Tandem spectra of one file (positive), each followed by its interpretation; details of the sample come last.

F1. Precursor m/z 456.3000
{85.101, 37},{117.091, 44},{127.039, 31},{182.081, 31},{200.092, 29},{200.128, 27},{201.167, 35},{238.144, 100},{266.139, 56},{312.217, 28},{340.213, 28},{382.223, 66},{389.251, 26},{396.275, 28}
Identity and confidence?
Low-mass fragments fit 127.039 C6H7O3+, 117.091 C6H13O2+, 85.101 C6H13+. RT 10.5 min.

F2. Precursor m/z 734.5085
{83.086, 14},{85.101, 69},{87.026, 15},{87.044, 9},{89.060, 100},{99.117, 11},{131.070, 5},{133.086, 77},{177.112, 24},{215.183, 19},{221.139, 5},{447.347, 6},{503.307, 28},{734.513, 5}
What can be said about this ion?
Low-mass fragments fit 133.086 C6H13O3+, 99.117 C7H15+, 89.060 C4H9O2+, 87.044 C4H7O2+, 85.101 C6H13+, 83.086 C6H11+. Commonly read as 133.086 (polyethylene glycol unit), 89.060 (polyethylene glycol unit), though other structures fit. RT 10.5 min.

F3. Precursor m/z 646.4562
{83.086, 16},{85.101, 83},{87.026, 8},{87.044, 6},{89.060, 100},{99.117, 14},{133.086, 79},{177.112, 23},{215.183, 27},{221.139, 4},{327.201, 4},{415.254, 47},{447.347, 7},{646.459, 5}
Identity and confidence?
Low-mass fragments fit 133.086 C6H13O3+, 99.117 C7H15+, 89.060 C4H9O2+, 87.044 C4H7O2+, 85.101 C6H13+, 83.086 C6H11+. Commonly read as 133.086 (polyethylene glycol unit), 89.060 (polyethylene glycol unit), though other structures fit. RT 10.6 min.

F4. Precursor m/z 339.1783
{81.070, 9} "C6H9+",{95.085, 9} "C7H11+",{109.065, 9} "C7H9O+",{109.101, 10} "C8H13+",{119.085, 5} "C9H11+",{121.101, 11} "C9H13+",{123.080, 13} "C8H11O+",{137.060, 5} "C8H9O2+",{139.111, 4} "C9H15O+",{143.087, 4} "C11H11+",{147.117, 4} "C11H15+",{149.096, 7} "C10H13O+",{227.053, 67} "C8H12NaO6+",{339.178, 100} "precursor"
Best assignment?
Best ion formula, uncertain: C16H28NaO6+. Estimated probability 0.60. RT 9.8 min.

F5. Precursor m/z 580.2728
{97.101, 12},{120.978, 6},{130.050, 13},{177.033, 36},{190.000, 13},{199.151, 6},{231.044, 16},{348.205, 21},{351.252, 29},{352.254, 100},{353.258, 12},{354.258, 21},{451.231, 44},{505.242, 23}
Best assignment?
Losses from the precursor: C2H5NO2 to 505.242, C5H7NO3 to 451.231. Low-mass fragments fit 130.050 C5H8NO3+, 97.101 C7H13+. RT 9.9 min.

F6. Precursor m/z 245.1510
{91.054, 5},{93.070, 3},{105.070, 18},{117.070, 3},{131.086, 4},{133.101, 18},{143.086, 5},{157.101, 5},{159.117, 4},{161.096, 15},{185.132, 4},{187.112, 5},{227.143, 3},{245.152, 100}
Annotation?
Low-mass fragments fit 133.101 C10H13+, 105.070 C8H9+, 93.070 C7H9+, 91.054 C7H7+. Commonly read as 91.054 (benzyl or tropylium), though other structures fit. Tentative formulas, best first: C14H22NaO2+ 0.13. RT 9.6 min.

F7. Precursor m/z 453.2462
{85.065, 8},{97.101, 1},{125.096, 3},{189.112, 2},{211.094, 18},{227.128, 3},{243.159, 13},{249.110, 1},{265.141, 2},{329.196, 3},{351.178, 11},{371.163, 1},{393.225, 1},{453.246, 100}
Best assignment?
Tentative formulas, best first: C22H38NaO8+ 0.57. Top candidate: [M+Na]+ of C22H38O8. Assuming C22H38NaO8+: assigned ions: 393.225 C20H34NaO6+, 351.178 C17H28NaO6+, 329.196 C17H29O6+, 265.141 C13H22NaO4+, 249.110 C12H18NaO4+, 243.159 C13H23O4+, 227.128 C12H19O4+, 211.094 C9H16NaO4+, 189.112 C9H17O4+, 125.096 C8H13O+, 97.101 C7H13+, 85.065 C5H9O+. RT 10.3 min.

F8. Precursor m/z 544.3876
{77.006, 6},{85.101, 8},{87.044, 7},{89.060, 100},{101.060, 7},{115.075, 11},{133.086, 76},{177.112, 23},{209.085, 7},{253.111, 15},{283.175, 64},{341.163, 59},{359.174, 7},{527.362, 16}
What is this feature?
Losses from the precursor: NH3 to 527.362. Low-mass fragments fit 133.086 C6H13O3+, 115.075 C6H11O2+, 101.060 C5H9O2+, 89.060 C4H9O2+, 87.044 C4H7O2+, 85.101 C6H13+. Commonly read as 133.086 (polyethylene glycol unit), 89.060 (polyethylene glycol unit), though other structures fit. RT 9.4 min.

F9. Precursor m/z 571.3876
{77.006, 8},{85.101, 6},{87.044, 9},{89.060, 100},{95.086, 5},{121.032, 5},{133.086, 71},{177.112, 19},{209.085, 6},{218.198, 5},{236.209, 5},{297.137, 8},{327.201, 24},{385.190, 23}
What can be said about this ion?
Low-mass fragments fit 133.086 C6H13O3+, 89.060 C4H9O2+, 87.044 C4H7O2+, 85.101 C6H13+. Commonly read as 133.086 (polyethylene glycol unit), 89.060 (polyethylene glycol unit), though other structures fit. Tentative formulas, best first: C28H59O9S+ 0.22. RT 9.4 min.

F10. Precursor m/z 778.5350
{83.086, 11} "C6H11+",{85.101, 62} "C6H13+",{87.026, 17},{87.044, 12} "C4H7O2+",{89.060, 100},{99.117, 9} "C7H15+",{131.070, 5} "C6H11O3+",{133.086, 69},{177.112, 22},{184.074, 6} "C5H15NO4P+",{215.183, 17},{447.347, 8} "C28H47O4+",{547.333, 22},{778.540, 4} "precursor"
Annotation?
Best ion formula, uncertain: C44H77NO8P+. A better scan would help confirm this. Estimated probability 0.78. RT 10.5 min.

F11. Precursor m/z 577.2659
{115.037, 3},{230.994, 4},{249.004, 5} "C6H10NaO7S+",{311.126, 6},{341.052, 4} "C9H18NaO10S+",{351.251, 100} "C19H36NaO4+",{381.156, 12} "C14H30NaO8S+",{577.268, 13} "precursor"
What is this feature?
C25H46NaO11S+; most likely C25H46O11S as [M+Na]+. No structure assigned. Estimated probability 0.96. RT 9.9 min.

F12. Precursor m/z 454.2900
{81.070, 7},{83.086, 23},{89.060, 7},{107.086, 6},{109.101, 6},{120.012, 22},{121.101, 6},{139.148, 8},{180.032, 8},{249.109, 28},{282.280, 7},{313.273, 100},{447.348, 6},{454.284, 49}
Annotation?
Low-mass fragments fit 139.148 C10H19+, 121.101 C9H13+, 109.101 C8H13+, 107.086 C8H11+, 89.060 C4H9O2+, 83.086 C6H11+, 81.070 C6H9+. RT 10.2 min.

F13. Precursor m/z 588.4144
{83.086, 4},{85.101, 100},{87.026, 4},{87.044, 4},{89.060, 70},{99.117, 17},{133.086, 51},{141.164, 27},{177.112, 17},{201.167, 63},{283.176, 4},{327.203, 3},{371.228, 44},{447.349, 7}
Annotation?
Low-mass fragments fit 141.164 C10H21+, 133.086 C6H13O3+, 99.117 C7H15+, 89.060 C4H9O2+, 85.101 C6H13+. Commonly read as 133.086 (polyethylene glycol unit), 89.060 (polyethylene glycol unit), though other structures fit. RT 10.4 min.

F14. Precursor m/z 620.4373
{87.044, 18} "C4H7O2+",{89.060, 100} "C4H9O2+",{121.065, 28} "C8H9O+",{133.086, 70} "C6H13O3+",{147.081, 13} "C10H11O+",{165.091, 16} "C10H13O2+",{177.112, 21} "C8H17O4+",{184.074, 14} "C9H12O4+•",{233.190, 28} "C16H25O+",{277.216, 35} "C18H29O2+",{388.174, 15},{448.194, 23},{500.299, 17},{560.324, 24}
Which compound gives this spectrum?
Tentatively CCCCCCCCc1ccc(OCCOCCOCCOCCOCCOCCOCCOCCOCCO)cc1 or a related isomer (C32H58O10, [M+NH4]+). Estimated probability 0.51. RT 10.4 min.
Structure candidates for C32H58O10 [M+NH4]+, most likely first: CCCCCCCCc1ccc(OCCOCCOCCOCCOCCOCCOCCOCCOCCO)cc1 (17%); Igepal CA, CC(C)(C)CC(C)(C)c1ccc(OCCOCCOCCOCCOCCOCCOCCOCCOCCO)cc1 (17%); not listed (66%)

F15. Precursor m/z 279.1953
{81.070, 18} "C6H9+",{95.086, 13} "C7H11+",{107.085, 9} "C8H11+",{109.101, 10} "C8H13+",{113.096, 13} "C7H13O+",{131.086, 9} "C10H11+",{145.101, 11} "C11H13+",{149.024, 54},{187.148, 10} "C14H19+ loss of C3H8O3",{189.127, 19} "C13H17O+ loss of C4H10O2",{215.143, 27} "C15H19O+ loss of C2H8O2",{219.175, 18} "C15H23O+ loss of C2H4O2",{247.169, 27} "C16H23O2+ loss of CH4O",{279.196, 100} "precursor"
Best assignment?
The ion is C17H27O3+. Estimated probability 0.99. RT 10.2 min.

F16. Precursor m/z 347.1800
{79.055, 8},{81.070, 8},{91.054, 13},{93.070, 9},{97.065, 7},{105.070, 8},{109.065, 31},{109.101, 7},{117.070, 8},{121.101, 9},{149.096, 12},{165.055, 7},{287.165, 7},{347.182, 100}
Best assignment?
Low-mass fragments fit 149.096 C10H13O+, 121.101 C9H13+, 117.070 C9H9+, 109.101 C8H13+, 109.065 C7H9O+, 105.070 C8H9+, 97.065 C6H9O+, 93.070 C7H9+, 91.054 C7H7+, 81.070 C6H9+, 79.055 C6H7+. Commonly read as 91.054 (benzyl or tropylium), though other structures fit. Tentative formulas, best first: C15H27N2O7+ 0.14. RT 10.0 min.

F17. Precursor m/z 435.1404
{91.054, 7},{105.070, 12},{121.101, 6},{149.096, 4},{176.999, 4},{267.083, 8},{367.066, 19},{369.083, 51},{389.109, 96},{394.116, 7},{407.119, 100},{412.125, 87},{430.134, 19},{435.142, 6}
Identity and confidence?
Low-mass fragments fit 121.101 C9H13+, 105.070 C8H9+, 91.054 C7H7+. RT 10.0 min.

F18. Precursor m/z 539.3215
{81.070, 49} "C6H9+",{89.042, 25},{91.054, 45} "C7H7+",{93.070, 50} "C7H9+",{95.085, 25} "C7H11+",{119.086, 53} "C9H11+",{121.101, 62} "C9H13+",{125.000, 56},{145.101, 52} "C11H13+",{149.096, 100} "C10H13O+",{187.019, 60},{197.133, 24} "C15H17+",{285.220, 42},{385.199, 67}
What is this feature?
Best ion formula, uncertain: C29H47O9+. Estimated probability 0.63. RT 10.1 min.

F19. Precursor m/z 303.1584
{81.070, 56} "C6H9+",{95.085, 72} "C7H11+",{101.060, 48} "C5H9O2+",{107.086, 61} "C8H11+",{109.101, 53} "C8H13+",{121.101, 44} "C9H13+",{125.096, 75} "C8H13O+",{129.055, 45} "C6H9O3+",{203.107, 100} "C13H15O2+",{245.117, 59} "C15H17O3+ loss of C3H6O",{257.191, 45},{261.149, 83} "C16H21O3+ loss of C2H2O",{285.243, 52},{303.158, 96} "precursor"
What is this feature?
Best ion formula, uncertain: C18H23O4+. Estimated probability 0.68. RT 9.7 min.

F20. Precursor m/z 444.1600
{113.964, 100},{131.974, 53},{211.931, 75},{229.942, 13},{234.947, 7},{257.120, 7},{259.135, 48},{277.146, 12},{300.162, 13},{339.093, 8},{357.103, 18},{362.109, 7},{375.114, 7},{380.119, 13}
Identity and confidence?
Probably not a sample metabolite as such: iron adduct ion, FeC18H34N3O4S+. Estimated probability 0.55. RT 9.7 min.

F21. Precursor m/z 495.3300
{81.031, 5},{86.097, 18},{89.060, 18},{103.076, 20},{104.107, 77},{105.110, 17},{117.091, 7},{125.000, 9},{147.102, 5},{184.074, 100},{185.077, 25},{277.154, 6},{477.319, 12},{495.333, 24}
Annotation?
Losses from the precursor: H2O to 477.319. Low-mass fragments fit 147.102 C7H15O3+, 117.091 C6H13O2+, 104.107 C5H14NO+, 103.076 C5H11O2+, 89.060 C4H9O2+, 86.097 C5H12N+. Commonly read as 104.107 (choline), 89.060 (polyethylene glycol unit), though other structures fit. RT 9.9 min.

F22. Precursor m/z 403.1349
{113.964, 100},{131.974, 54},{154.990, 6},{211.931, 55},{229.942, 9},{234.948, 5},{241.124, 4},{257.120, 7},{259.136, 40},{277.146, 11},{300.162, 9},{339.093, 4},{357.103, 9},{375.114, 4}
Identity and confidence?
Probably not a sample metabolite as such: iron adduct ion, FeC16H31N2O4S+. Estimated probability 0.83. RT 9.7 min.

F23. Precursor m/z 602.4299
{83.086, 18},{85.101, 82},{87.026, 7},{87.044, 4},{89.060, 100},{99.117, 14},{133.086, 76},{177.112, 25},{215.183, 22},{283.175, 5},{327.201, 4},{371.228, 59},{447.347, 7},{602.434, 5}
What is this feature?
Low-mass fragments fit 133.086 C6H13O3+, 99.117 C7H15+, 89.060 C4H9O2+, 85.101 C6H13+, 83.086 C6H11+. Commonly read as 133.086 (polyethylene glycol unit), 89.060 (polyethylene glycol unit), though other structures fit. RT 10.5 min.

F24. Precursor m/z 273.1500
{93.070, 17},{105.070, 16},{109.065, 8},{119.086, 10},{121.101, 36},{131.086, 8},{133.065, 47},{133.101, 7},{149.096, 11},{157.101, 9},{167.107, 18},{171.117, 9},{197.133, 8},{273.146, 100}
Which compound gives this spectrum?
Low-mass fragments fit 171.117 C13H15+, 157.101 C12H13+, 149.096 C10H13O+, 133.101 C10H13+, 131.086 C10H11+, 121.101 C9H13+, 119.086 C9H11+, 109.065 C7H9O+, 105.070 C8H9+, 93.070 C7H9+. RT 9.6 min.

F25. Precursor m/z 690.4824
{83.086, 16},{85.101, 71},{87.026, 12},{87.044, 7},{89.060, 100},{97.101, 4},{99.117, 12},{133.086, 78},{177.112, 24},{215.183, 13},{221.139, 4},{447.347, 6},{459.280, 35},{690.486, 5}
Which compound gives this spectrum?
Low-mass fragments fit 133.086 C6H13O3+, 99.117 C7H15+, 89.060 C4H9O2+, 87.044 C4H7O2+, 85.101 C6H13+, 83.086 C6H11+. Commonly read as 133.086 (polyethylene glycol unit), 89.060 (polyethylene glycol unit), though other structures fit. RT 10.5 min.

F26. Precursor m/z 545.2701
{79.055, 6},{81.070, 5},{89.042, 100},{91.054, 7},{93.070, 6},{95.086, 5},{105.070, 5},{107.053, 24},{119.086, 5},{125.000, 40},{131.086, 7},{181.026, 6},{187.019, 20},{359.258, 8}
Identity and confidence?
Low-mass fragments fit 131.086 C10H11+, 93.070 C7H9+, 91.054 C7H7+, 81.070 C6H9+, 79.055 C6H7+. Tentative formulas, best first: C27H46O7PS+ 0.11. RT 9.8 min.

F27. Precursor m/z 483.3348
{77.006, 6} "C2H5OS+",{85.101, 8} "C6H13+",{87.044, 6} "C4H7O2+",{89.060, 100},{103.021, 4} "C4H7OS+",{121.032, 11} "C4H9O2S+",{133.086, 84},{177.112, 15},{195.122, 4} "C8H19O5+",{209.084, 10} "C8H17O4S+",{239.149, 75} "C10H23O6+",{297.136, 23} "C12H25O6S+",{315.147, 10} "C12H27O7S+",{447.348, 5}
Identity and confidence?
Best ion formula, uncertain: C24H51O7S+. Estimated probability 0.53. RT 9.4 min.

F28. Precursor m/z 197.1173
{81.070, 8} "C6H9+",{95.086, 10} "C7H11+",{107.086, 16} "C8H11+ loss of C3H6O3",{109.101, 12} "C8H13+ loss of C3H4O3",{113.964, 5},{119.085, 6} "C9H11+ loss of C2H6O3",{123.080, 9} "C8H11O+ loss of C3H6O2",{133.101, 17} "C10H13+ loss of CH2O2 + H2O",{135.117, 18} "C10H15+ loss of CH2O3",{137.096, 18} "C9H13O+ loss of C2H4O2",{138.067, 10},{161.097, 17} "C11H13O+ loss of 2 H2O",{179.107, 41} "C11H15O2+ loss of H2O",{197.117, 100} "precursor"
Which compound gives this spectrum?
[M+H]+ of C11H16O3, probably Loliolide, CC1(C)CC(O)CC2(C)OC(=O)C=C12. Likely class: Benzofurans. Estimated probability 0.83. RT 10.1 min.
Structure candidates for C11H16O3 [M+H]+, most likely first: Loliolide, CC1(C)CC(O)CC2(C)OC(=O)C=C12 (83%); not listed (17%)

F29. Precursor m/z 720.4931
{77.006, 5},{87.044, 16} "C4H7O2+",{89.060, 100} "C4H9O2+",{103.021, 5},{119.016, 4},{131.070, 4} "C6H11O3+",{133.086, 69} "C6H13O3+",{177.112, 20} "C8H17O4+",{209.085, 4},{253.111, 4},{429.215, 5},{459.280, 16} "C20H43O11+",{517.268, 25},{703.468, 7}
Identity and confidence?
Best ion formula, uncertain: C37H70NO12+. The call may need more than this one scan. Estimated probability 0.63. RT 9.5 min.
Structure candidates for C37H66O12 [M+NH4]+, most likely first: CCCCCCCCCc1ccc(OCCOCCOCCOCCOCCOCCOCCOCCOCCOCCOC(C)=O)cc1 (25%); not listed (75%)

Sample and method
Species: Pseudo-nitzschia delicatissima
Acquired on: Q-Exactive
This injection: extract: unfiltered; material: culture dissolved organic matter
Title: Pseudonitzschia Metabolomes
MassIVE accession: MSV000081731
